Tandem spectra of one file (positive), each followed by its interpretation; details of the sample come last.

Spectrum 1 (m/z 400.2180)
>40%: [103.0389 [C4H7O3+]]
10-40%: [87.0440 [C4H7O2+] 89.0597 [C4H9O2+] 133.0858 [C6H13O3+] 307.1750 [C14H27O7+]]
<10%: [113.0595 [C6H9O2+] 131.0701 [C6H11O3+] 147.0650 [C6H11O4+] 177.1120 [C8H17O4+] 191.0910 [C8H15O5+] 235.1173 [C10H19O6+] 279.1437 [C12H23O7+] 337.1860 [C15H29O8+]]
-> Ion formula probably C16H34NO10+. Eluted at 4.1 min.

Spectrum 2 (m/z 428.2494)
>40%: [103.0389 [C4H7O3+] 428.2469 [C18H38NO10+ (precursor)]]
10-40%: [87.0441 [C4H7O2+] 89.0596 [C4H9O2+] 95.0491 [C6H7O+] 113.0594 [C6H9O2+] 131.0701 [C6H11O3+] 133.0858 [C6H13O3+] 147.0652 [C6H11O4+] 191.0917 [C8H15O5+] 235.1179 [C10H19O6+] 247.1694 [C16H23O2+] 279.1428 [C12H23O7+] 307.1756 [C14H27O7+] 337.1869 347.1482 357.1707 375.1418 387.1407 393.1537 410.1764]
<10%: [91.0541 [C7H7+] 109.0646 [C7H9O+] 109.1010 [C8H13+] 123.0798 [C8H11O+] 139.0746 [C8H11O2+] 147.0788 163.0752 [C10H11O2+] 177.1125 [C8H17O4+] 207.1219 [C9H19O5+] 263.1473 267.1385 269.1597 [C11H25O7+] 329.1400 375.1841 411.1662]
-> Likely formula C18H34O10 ([M+NH4]+, ion C18H38NO10+). This scan alone may not settle the call. Eluted at 4.2 min.
Possible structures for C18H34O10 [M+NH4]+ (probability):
  O=C1COCCOCCOCCOCCOCCOCCOCCOCCO1 (in silico): 0.15
  other: 0.85

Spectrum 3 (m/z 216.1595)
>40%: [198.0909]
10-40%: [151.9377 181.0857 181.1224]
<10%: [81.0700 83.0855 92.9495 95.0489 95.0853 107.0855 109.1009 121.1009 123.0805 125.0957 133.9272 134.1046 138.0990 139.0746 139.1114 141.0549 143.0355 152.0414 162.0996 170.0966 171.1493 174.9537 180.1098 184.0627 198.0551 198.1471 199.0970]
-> Ion formula probably C11H22NO3+. Eluted at 4.2 min.

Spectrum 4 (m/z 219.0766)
>40%: [219.0765 [C11H11N2O3+ (precursor)]]
10-40%: [147.0551 [C8H7N2O+]]
<10%: [110.0600 [C6H8NO+] 163.0861 [C9H11N2O+]]
-> Tentatively O=C(O)CCn1cnc2ccccc2c1=O or a related isomer (C11H10N2O3, [M+H]+). Class: Diazanaphthalenes. Eluted at 4.2 min.
Possible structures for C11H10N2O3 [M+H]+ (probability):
  O=C(O)CCn1cnc2ccccc2c1=O: 0.13
  other: 0.87

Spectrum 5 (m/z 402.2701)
>40%: [89.0597 [C4H9O2+] 103.0753 [C5H11O2+ (piece *CCOCCOC)] 133.0858 [C6H13O3+]]
10-40%: [147.1014 [C7H15O3+ (piece *CCOCCOCCOC)] 177.1122 [C8H17O4+] 304.2633 385.2432 [C17H37O9+] 402.2673 [C17H40NO9+ (precursor)]]
<10%: [87.0441 [C4H7O2+] 361.1293 361.1690 367.1751]
-> [M+NH4]+ of C17H36O9, probably COCCOCCOCCOCCOCCOCCOCCOCCO. Class: Organooxygen compounds. Eluted at 4.2 min.
Possible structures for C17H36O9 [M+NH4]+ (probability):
  COCCOCCOCCOCCOCCOCCOCCOCCO: 0.75
  other: 0.25

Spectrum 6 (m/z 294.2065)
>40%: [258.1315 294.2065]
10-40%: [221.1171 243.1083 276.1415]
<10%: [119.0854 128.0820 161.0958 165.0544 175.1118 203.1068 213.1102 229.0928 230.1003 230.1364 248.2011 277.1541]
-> Ion formula probably C17H28NO3+. Eluted at 4.2 min.

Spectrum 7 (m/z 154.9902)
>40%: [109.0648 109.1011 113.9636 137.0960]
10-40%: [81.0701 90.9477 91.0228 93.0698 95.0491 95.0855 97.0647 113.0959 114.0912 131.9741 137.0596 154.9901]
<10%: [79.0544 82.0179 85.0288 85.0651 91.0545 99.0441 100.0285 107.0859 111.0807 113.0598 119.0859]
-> Reads as iron adduct ion (FeC4H7N2O+). Eluted at 4.2 min.

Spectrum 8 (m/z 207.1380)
>40%: [95.0855 [C7H11+] 122.0599 149.0960 [C10H13O+] 189.1029 190.0860 207.1380 [C13H19O2+ (precursor)]]
10-40%: [93.0698 [C7H9+] 105.0699 [C8H9+] 107.0854 [C8H11+] 119.0853 [C9H11+] 121.1014 [C9H13+] 123.0804 [C8H11O+] 133.1010 [C10H13+] 146.0602 147.0801 [C10H11O+] 147.1166 [C11H15+] 161.0960 [C11H13O+] 161.1324 [C12H17+] 162.0909 165.1272 [C11H17O+] 179.1056 [C11H15O2+] 189.1253]
<10%: [81.0701 [C6H9+] 85.0648 [C5H9O+] 95.0492 [C6H7O+] 109.0650 [C7H9O+] 109.1011 [C8H13+] 123.1164 [C9H15+] 131.0855 [C10H11+] 134.0962 135.1166 [C10H15+] 137.0960 [C9H13O+] 145.1012 [C11H13+] 151.0748 [C9H11O2+] 171.1169 [C13H15+] 180.1013]
-> The ion is C13H19O2+. Eluted at 4.3 min.

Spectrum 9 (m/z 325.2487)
>40%: [114.0913 [C6H12NO+] 131.1178 [C6H15N2O+] 325.2487 [C18H33N2O3+ (precursor)]]
10-40%: [85.0648 [C5H9O+] 127.0753 [C7H11O2+] 199.1803 [C11H23N2O+] 257.1858 [C13H25N2O3+]]
<10%: [81.0700 [C6H9+] 109.0648 [C7H9O+] 143.1178 [C7H15N2O+]]
-> Likely formula C18H32N2O3 ([M+H]+, ion C18H33N2O3+). Eluted at 4.3 min.

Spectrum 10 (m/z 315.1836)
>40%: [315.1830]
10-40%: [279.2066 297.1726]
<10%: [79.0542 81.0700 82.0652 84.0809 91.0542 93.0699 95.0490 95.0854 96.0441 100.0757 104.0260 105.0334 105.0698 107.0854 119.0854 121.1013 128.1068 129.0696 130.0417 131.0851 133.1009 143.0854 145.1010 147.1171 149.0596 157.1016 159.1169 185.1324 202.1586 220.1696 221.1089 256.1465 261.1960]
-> Mass differences fit H2O to 297.1726, HCl to 279.2066. By mass alone: 159.1169 C12H15+, 147.1171 C11H15+, 145.1010 C11H13+, 143.0854 C11H11+, 133.1009 C10H13+, 131.0851 C10H11+, 129.0696 C10H9+, 128.1068 C7H14NO+, 121.1013 C9H13+, 119.0854 C9H11+, 107.0854 C8H11+, 105.0698 C8H9+, 100.0757 C5H10NO+, 96.0441 C5H6NO+, 95.0854 C7H11+, 95.0490 C6H7O+, 93.0699 C7H9+, 91.0542 C7H7+, 84.0809 C5H10N+, 82.0652 C5H8N+, 81.0700 C6H9+, 79.0542 C6H7+. Tentative formulas, best first: C16H28ClN2O2+ 0.09. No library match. Eluted at 4.3 min.

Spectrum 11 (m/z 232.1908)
>40%: [170.1172 [C9H16NO2+] 197.1171 214.1220 214.1426 223.1749]
10-40%: [81.0698 [C6H9+] 83.0492 [C5H7O+] 93.0697 [C7H9+] 95.0489 [C6H7O+] 95.0851 [C7H11+] 97.0643 [C6H9O+] 99.0438 [C5H7O2+] 105.0695 [C8H9+] 107.0851 [C8H11+] 109.0644 [C7H9O+] 109.1008 [C8H13+] 111.0803 [C7H11O+] 119.0851 [C9H11+] 123.0802 [C8H11O+] 123.1164 [C9H15+] 125.0958 [C8H13O+] 129.0905 [C7H13O2+] 137.0954 [C9H13O+] 151.1120 [C10H15O+] 155.1064 [C9H15O2+] 158.0590 161.1320 [C12H17+] 169.1223 [C10H17O2+] 179.1058 179.1428 [C12H19O+] 187.0575 193.1640 200.0696 214.0867 214.1788 215.1267]
-> Ion formula probably C12H26NO3+. This spectrum alone may not be enough to confirm it. Eluted at 4.3 min.

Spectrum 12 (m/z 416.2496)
>40%: [117.0545 [C5H9O3+]]
10-40%: [89.0597 [C4H9O2+] 133.0858 [C6H13O3+] 161.0809 [C7H13O4+] 399.2224 [C17H35O10+] 416.2464 [C17H38NO10+ (precursor)]]
<10%: [103.0390 [C4H7O3+] 103.0752 [C5H11O2+] 147.1008 [C7H15O3+] 177.1120 [C8H17O4+]]
-> Tentatively COC(=O)COCCOCCOCCOCCOCCOCCOCCO or a related isomer (C17H34O10, [M+NH4]+). Class: Carboxylic acids and derivatives. Eluted at 4.3 min.
Possible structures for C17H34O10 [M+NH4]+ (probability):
  COC(=O)COCCOCCOCCOCCOCCOCCOCCO: 0.38
  other: 0.62

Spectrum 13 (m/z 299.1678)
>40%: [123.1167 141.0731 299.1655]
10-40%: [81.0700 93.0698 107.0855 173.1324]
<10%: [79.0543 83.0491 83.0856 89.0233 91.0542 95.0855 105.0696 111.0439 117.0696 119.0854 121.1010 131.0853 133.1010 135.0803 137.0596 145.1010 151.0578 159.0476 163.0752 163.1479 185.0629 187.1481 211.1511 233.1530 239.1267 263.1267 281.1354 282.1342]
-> Tentative formulas, best first: C16H27O3S+ 0.80. Under C16H27O3S+: main product ions: 233.1530 C15H21O2+, 211.1511 C13H23S+, 187.1481 C14H19+, 185.0629 C9H13O2S+, 173.1324 C13H17+, 163.1479 C12H19+, 163.0752 C10H11O2+, 159.0476 C7H11O2S+, 151.0578 C9H11S+, 145.1010 C11H13+, 141.0731 C8H13S+, 137.0596 C8H9O2+, 135.0803 C9H11O+, 133.1010 C10H13+, 131.0853 C10H11+, 123.1167 C9H15+, 121.1010 C9H13+, 119.0854 C9H11+, 117.0696 C9H9+, 111.0439 C6H7O2+, 107.0855 C8H11+, 105.0696 C8H9+, 95.0855 C7H11+, 93.0698 C7H9+, 91.0542 C7H7+, 89.0233 C3H5O3+, 83.0856 C6H11+, 83.0491 C5H7O+, 81.0700 C6H9+, 79.0543 C6H7+. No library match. Eluted at 4.4 min.

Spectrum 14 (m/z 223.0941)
>40%: [223.0938 [C10H16NaO4+ (precursor)]]
10-40%: [109.0647 [C7H9O+] 161.0959 163.1116 165.0909 [C10H13O2+] 205.1211]
<10%: [81.0700 [C6H9+] 93.0698 [C7H9+] 95.0490 [C6H7O+] 95.0854 [C7H11+] 99.0442 [C5H7O2+] 101.0233 [C4H5O3+] 105.0699 [C8H9+] 107.0856 [C8H11+] 119.0855 [C9H11+] 121.0644 [C8H9O+] 121.1010 [C9H13+] 123.0802 [C8H11O+] 124.0755 125.0598 [C7H9O2+] 133.1008 135.0803 [C9H11O+] 135.1165 137.0961 [C9H13O+] 145.1010 147.0802 [C10H11O+] 149.0233 149.0961 [C10H13O+] 159.1166 167.0701 [C9H11O3+] 177.1252 177.1407 178.1218 182.1171 187.1112 206.1173]
-> Likely formula C10H16O4 ([M+Na]+, ion C10H16NaO4+). Eluted at 4.4 min.

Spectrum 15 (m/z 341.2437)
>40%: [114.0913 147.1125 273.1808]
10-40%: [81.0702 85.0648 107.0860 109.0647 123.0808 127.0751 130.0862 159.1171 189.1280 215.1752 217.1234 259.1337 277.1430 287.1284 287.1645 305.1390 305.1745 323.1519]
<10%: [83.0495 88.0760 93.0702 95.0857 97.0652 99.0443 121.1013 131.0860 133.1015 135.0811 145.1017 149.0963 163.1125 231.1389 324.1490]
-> Mass differences fit C5H8 to 273.1808. By mass alone: 159.1171 C12H15+, 149.0963 C10H13O+, 147.1125 C6H15N2O2+, 133.1015 C10H13+, 130.0862 C6H12NO2+, 127.0751 C7H11O2+, 123.0808 C8H11O+, 121.1013 C9H13+, 114.0913 C6H12NO+, 109.0647 C7H9O+, 99.0443 C5H7O2+, 97.0652 C6H9O+, 95.0857 C7H11+, 93.0702 C7H9+, 88.0760 C4H10NO+, 85.0648 C5H9O+, 83.0495 C5H7O+, 81.0702 C6H9+. Tentative formulas, best first: C18H33N2O4+ 0.34. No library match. Eluted at 4.4 min.

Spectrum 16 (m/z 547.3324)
>40%: [89.0597 [C4H9O2+ (piece *CCOCCO)] 133.0858 [C6H13O3+ (piece *CCOCCOCCO)]]
10-40%: [87.0441 [C4H7O2+] 177.1120 [C8H17O4+ (piece *CCOCCOCCOCCO)]]
-> [M+H]+ of C24H50O13, probably dodecaethylene glycol, OCCOCCOCCOCCOCCOCCOCCOCCOCCOCCOCCOCCO. Class: Organooxygen compounds. Eluted at 4.4 min.
Possible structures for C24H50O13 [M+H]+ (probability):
  dodecaethylene glycol, OCCOCCOCCOCCOCCOCCOCCOCCOCCOCCOCCOCCO: 0.84
  other: 0.16

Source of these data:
Source given for the study: environmental samples
Acquired on: Q Exactive
Preparation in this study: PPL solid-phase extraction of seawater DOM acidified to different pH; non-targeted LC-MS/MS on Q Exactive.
Material: seawater dissolved organic matter
Setting: coastal pier, seawater
Extract: PPL solid-phase extraction at pH 6
Treatment: sample pH 6 before extraction
Project: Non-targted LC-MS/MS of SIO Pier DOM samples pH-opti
